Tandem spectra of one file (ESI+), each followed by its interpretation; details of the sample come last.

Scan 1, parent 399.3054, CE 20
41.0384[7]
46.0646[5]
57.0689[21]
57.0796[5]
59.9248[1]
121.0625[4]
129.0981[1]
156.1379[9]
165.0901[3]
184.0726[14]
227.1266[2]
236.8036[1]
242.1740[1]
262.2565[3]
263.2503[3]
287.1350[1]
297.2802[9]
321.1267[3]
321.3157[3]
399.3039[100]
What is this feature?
Small ions: 165.0901 C10H13O2+, 46.0646 C2H8N+, 41.0384 C3H5+. No confident formula. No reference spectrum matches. Elutes at 18.2 min.

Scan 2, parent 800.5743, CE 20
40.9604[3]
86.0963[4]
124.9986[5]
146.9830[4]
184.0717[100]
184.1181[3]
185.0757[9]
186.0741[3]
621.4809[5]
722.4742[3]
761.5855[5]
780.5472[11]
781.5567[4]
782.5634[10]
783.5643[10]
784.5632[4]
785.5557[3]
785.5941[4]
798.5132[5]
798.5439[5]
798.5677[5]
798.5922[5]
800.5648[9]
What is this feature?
Tentative composition C44H83NO9P+. Class: Glycerophospholipids. Estimated probability 0.66. Elutes at 17.9 min.
Peaks: 800.5648 = C44H83NO9P+ (precursor) | 782.5634 = C44H81NO8P+ loss of H2O | 621.4809 = C34H70O7P+ | 184.0717 = C5H15NO4P+ | 124.9986 = C2H6O4P+

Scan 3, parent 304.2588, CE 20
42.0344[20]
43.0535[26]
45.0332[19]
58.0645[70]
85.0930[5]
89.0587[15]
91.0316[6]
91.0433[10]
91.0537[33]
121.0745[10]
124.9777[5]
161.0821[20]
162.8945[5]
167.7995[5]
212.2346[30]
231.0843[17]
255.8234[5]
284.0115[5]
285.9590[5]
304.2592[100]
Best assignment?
Tentative composition C18H35NNaO+. Another ion of the same compound would help confirm this. Estimated probability 0.78. Elutes at 18.1 min.
Peaks: 304.2592 = C18H35NNaO+ (precursor) | 91.0537 = C7H7+ | 58.0645 = C3H8N+ | 45.0332 = C2H5O+ | 43.0535 = C3H7+ | 42.0344 = C2H4N+

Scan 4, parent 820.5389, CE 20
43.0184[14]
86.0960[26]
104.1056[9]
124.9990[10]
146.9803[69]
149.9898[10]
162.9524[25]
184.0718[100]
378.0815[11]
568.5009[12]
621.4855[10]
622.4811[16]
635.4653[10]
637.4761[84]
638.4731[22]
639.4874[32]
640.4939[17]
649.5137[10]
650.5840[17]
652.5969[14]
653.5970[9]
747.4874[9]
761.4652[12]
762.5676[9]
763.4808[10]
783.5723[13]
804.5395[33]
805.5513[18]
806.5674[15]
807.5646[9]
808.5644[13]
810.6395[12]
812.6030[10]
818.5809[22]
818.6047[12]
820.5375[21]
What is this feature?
Tentative composition C44H80NNaO9P+. Estimated probability 0.64. The spectrum may be mixed. Elutes at 17.7 min.
Peaks: 820.5375 = C44H80NNaO9P+ (precursor) | 763.4808 = C41H73NaO9P+ loss of C3H7N | 761.4652 = C41H71NaO9P+ loss of C3H9N | 747.4874 = C41H73NaO8P+ loss of C3H7NO | 652.5969 = C42H79NNaO2+ | 639.4874 = C41H68O3P+ | 638.4731 = C39H68NaO3P+• | 568.5009 = C36H67NNaO2+ | 146.9803 = C2H5NaO4P+ | 104.1056 = C5H14NO+ | 86.0960 = C5H12N+ | 43.0184 = C2H3O+

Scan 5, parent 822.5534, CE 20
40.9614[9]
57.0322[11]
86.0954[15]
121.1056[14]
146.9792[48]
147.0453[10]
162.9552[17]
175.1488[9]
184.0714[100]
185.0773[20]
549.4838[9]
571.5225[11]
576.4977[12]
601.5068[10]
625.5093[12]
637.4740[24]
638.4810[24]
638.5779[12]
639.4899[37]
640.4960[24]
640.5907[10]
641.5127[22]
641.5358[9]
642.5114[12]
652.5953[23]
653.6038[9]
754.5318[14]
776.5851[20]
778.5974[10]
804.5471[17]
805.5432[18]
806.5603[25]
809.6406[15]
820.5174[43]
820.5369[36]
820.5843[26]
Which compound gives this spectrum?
Tentative composition C44H82NNaO9P+. Estimated probability 0.54. The spectrum may be mixed. Elutes at 17.5 min.
Peaks: 804.5471 = C44H80NNaO8P+ loss of H2O | 653.6038 = C41H81O5+ | 652.5953 = C42H79NNaO2+ | 638.5779 = C41H77NNaO2+ | 549.4838 = C35H65O4+ | 146.9792 = C3HNO6+• | 86.0954 = C5H12N+ | 57.0322 = C3H5O+

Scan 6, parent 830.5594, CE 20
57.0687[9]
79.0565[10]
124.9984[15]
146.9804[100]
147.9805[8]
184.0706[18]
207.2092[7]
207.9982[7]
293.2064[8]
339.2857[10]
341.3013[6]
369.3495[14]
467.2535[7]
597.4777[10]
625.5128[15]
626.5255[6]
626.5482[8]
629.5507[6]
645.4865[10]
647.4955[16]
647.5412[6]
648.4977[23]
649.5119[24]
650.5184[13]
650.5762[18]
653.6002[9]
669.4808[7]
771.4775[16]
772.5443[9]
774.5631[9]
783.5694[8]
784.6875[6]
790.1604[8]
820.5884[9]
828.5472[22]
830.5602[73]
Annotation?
Probably PC O-38:6;O, C46H82NO8P, as [M+Na]+. Estimated probability 0.74. Elutes at 17.4 min.
Peaks: 830.5602 = C46H82NNaO8P+ (precursor) | 650.5184 = C37H74NNaO4P+ | 626.5255 = C44H68NO+ | 467.2535 = C25H40O6P+ | 369.3495 = C27H45+ | 293.2064 = C16H30NaO3+ | 207.2092 = C15H27+ | 146.9804 = C2H5NaO4P+ | 57.0687 = C4H9+

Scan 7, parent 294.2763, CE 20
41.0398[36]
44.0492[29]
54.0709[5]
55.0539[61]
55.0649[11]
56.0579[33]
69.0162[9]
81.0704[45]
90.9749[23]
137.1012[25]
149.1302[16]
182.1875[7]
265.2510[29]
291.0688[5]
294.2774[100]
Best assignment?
Small ions: 55.0539 C4H7+, 44.0492 C2H6N+. No confident formula. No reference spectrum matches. Elutes at 17.8 min.

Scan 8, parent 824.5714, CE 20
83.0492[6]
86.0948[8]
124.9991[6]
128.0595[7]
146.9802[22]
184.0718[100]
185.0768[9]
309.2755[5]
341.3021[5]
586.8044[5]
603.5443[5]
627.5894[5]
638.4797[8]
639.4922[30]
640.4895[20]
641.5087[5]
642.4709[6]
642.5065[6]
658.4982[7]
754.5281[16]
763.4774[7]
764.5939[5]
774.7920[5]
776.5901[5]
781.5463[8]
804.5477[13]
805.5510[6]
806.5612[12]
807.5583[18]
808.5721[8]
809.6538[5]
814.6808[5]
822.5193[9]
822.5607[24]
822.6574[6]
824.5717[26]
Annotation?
C46H83NO9P+; most likely C46H82NO9P as [M+H]+. No structure assigned. Estimated probability 0.74. Elutes at 17.5 min.
Peaks: 824.5717 = C46H83NO9P+ (precursor) | 806.5612 = C46H81NO8P+ loss of H2O | 642.5065 = C40H68NO5+ | 640.4895 = C40H66NO5+ | 627.5894 = C39H79O5+ | 341.3021 = C21H41O3+ | 184.0718 = C5H15NO4P+ | 124.9991 = C2H6O4P+ | 83.0492 = C5H7O+

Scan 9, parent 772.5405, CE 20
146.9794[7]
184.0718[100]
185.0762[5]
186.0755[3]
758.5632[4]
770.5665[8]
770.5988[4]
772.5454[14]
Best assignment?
Probably PC 34:3;O, C42H78NO9P, as [M+H]+. Estimated probability 0.84. Elutes at 17.5 min.
Peaks: 772.5454 = C42H79NO9P+ (precursor) | 184.0718 = C5H15NO4P+

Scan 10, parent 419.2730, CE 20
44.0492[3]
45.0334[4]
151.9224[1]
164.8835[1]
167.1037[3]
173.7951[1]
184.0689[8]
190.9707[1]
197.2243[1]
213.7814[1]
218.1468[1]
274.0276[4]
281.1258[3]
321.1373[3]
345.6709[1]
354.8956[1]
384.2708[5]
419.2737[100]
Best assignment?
Small ions: 45.0334 C2H5O+, 44.0492 C2H6N+. No confident formula. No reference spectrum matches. Elutes at 17.4 min.

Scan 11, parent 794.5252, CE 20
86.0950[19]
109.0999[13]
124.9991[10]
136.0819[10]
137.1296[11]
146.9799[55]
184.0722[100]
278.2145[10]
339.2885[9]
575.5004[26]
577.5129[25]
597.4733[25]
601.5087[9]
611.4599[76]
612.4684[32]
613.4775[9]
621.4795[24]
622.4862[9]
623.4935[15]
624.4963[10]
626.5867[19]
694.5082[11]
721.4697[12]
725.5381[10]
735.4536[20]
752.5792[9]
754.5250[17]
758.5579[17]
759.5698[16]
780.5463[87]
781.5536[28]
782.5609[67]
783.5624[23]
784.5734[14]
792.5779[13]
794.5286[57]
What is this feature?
Tentative composition C42H78NNaO9P+. Another ion of the same compound would help confirm this. Estimated probability 0.74. The spectrum may be mixed. Elutes at 17.4 min.
Peaks: 794.5286 = C42H78NNaO9P+ (precursor) | 735.4536 = C39H69NaO9P+ loss of C3H9N | 694.5082 = C38H74NNaO6P+ | 612.4684 = C33H68NNaO5P+ | 575.5004 = C37H67O4+ | 146.9799 = C2H5NaO4P+ | 109.0999 = C8H13+ | 86.0950 = C5H12N+

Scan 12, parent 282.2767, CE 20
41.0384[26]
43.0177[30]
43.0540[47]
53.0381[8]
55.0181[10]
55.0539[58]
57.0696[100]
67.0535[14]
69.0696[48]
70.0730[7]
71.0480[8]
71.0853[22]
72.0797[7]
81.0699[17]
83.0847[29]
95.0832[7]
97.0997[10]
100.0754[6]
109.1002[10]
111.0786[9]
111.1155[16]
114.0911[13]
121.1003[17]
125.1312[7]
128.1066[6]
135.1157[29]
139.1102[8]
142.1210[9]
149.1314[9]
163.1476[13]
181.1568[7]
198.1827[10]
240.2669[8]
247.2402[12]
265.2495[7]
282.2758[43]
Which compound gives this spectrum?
C18H36NO+; most likely C18H35NO as [M+H]+. No structure assigned. Estimated probability 0.85. Elutes at 18.0 min.
Peaks: 282.2758 = C18H36NO+ (precursor) | 247.2402 = C18H31+ loss of H2O + NH3 | 240.2669 = C16H34N+ loss of C2H2O | 181.1568 = C12H21O+ | 149.1314 = C11H17+ | 142.1210 = C8H16NO+ | 139.1102 = C9H15O+ | 135.1157 = C10H15+ | 128.1066 = C7H14NO+ | 125.1312 = C9H17+ | 121.1003 = C9H13+ | 114.0911 = C6H12NO+ | 111.1155 = C8H15+ | 109.1002 = C8H13+ | 100.0754 = C5H10NO+ | 97.0997 = C7H13+ | 83.0847 = C6H11+ | 81.0699 = C6H9+ | 72.0797 = C4H10N+ | 71.0853 = C5H11+ | 71.0480 = C4H7O+ | 69.0696 = C5H9+ | 67.0535 = C5H7+ | 57.0696 = C4H9+ | 55.0539 = C4H7+ | 55.0181 = C3H3O+ | 53.0381 = C4H5+ | 43.0540 = C3H7+ | 43.0177 = C2H3O+ | 41.0384 = C3H5+

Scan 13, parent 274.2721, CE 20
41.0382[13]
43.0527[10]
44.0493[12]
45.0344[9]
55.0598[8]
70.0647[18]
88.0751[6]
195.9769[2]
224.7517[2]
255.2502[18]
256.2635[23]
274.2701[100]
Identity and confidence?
Small ions: 88.0751 C4H10NO+, 70.0647 C4H8N+, 44.0493 C2H6N+, 41.0382 C3H5+. Often a marker: 70.0647 (proline immonium); isomers are possible. No confident formula. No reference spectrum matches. Elutes at 18.1 min.

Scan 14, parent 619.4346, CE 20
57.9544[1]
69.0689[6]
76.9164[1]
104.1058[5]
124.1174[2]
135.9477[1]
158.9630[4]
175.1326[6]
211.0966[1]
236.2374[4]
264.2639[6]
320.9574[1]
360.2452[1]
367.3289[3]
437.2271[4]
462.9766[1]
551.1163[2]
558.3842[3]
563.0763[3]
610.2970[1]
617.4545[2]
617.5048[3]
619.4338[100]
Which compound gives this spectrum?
Small ions: 104.1058 C5H14NO+, 69.0689 C5H9+. Often a marker: 104.1058 (choline); isomers are possible. No confident formula. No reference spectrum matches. Elutes at 17.5 min.

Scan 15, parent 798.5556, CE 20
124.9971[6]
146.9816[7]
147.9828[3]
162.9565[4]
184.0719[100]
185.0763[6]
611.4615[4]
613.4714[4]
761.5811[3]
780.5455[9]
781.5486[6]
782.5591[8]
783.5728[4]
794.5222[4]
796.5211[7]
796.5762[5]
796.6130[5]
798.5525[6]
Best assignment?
C44H81NO9P+; most likely C44H80NO9P as [M+H]+. No structure assigned. Class: Glycerophospholipids. Estimated probability 0.74. Elutes at 17.6 min.
Peaks: 798.5525 = C44H81NO9P+ (precursor) | 780.5455 = C44H79NO8P+ loss of H2O | 184.0719 = C5H15NO4P+

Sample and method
Sample origin: Homo sapiens
Acquired on: Bruker TIMS tof MS
Study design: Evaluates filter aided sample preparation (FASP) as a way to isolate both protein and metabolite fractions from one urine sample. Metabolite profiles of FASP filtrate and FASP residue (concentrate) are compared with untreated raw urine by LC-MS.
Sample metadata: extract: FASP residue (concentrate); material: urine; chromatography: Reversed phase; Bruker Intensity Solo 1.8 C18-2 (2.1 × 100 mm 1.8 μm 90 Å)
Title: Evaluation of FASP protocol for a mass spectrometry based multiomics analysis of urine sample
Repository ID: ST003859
